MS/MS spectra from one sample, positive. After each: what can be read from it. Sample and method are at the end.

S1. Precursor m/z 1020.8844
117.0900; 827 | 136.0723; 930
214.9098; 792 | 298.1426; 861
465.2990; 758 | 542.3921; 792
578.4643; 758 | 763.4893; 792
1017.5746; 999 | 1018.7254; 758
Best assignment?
Best ion formula, uncertain: C66H118NO6+. This scan alone may not settle the call. tR 498 s.

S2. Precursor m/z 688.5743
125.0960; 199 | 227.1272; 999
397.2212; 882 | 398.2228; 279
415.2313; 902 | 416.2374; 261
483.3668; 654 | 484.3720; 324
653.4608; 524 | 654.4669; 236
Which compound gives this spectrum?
C39H78NO8+; most likely C39H74O8 as [M+NH4]+. No structure assigned. Much of the strong signal is not assigned to this ion. tR 495 s.

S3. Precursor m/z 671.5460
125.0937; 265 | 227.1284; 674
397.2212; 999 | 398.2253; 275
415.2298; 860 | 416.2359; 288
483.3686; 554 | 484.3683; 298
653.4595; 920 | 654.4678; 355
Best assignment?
Best ion formula, uncertain: C39H75O8+. This ion alone may not settle the call. Much of the strong signal is not assigned to this ion. tR 495 s.

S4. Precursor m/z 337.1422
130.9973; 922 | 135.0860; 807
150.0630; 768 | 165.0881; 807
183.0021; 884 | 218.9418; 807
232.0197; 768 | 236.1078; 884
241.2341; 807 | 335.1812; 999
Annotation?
Best ion formula, uncertain: C19H22NaO4+. This ion alone may not settle the call. tR 522 s.

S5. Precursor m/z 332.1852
105.0328; 178 = C7H5O+ | 149.0590; 999 = C9H9O2+
150.0619; 142 | 151.0643; 38
What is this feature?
Best ion formula, uncertain: C19H26NO4+. Likely class: Benzene and substituted derivatives. This scan alone may not settle the call. tR 551 s.

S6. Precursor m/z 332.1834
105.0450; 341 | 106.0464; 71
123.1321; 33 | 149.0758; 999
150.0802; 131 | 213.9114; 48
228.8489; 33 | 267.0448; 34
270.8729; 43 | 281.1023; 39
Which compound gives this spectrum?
Best ion formula, uncertain: C19H26NO4+. This scan alone may not settle the call. Much of the strong signal is not assigned to this ion. tR 601 s.

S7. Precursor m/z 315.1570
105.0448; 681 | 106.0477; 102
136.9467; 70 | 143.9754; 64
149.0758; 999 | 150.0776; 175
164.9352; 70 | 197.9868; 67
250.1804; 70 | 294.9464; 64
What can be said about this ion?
Best ion formula, uncertain: C19H23O4+. This scan alone may not settle the call. Much of the strong signal is not assigned to this ion. tR 601 s.

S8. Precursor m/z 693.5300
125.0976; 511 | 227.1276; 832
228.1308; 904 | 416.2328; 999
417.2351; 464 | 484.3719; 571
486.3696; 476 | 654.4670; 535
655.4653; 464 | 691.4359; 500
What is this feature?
Best ion formula, uncertain: C39H74NaO8+. This ion alone may not settle the call. tR 495 s.

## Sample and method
Sample origin: Homo sapiens
Instrument: maXis
Preparation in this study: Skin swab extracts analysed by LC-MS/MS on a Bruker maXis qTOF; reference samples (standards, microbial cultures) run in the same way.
Material: skin swab
Data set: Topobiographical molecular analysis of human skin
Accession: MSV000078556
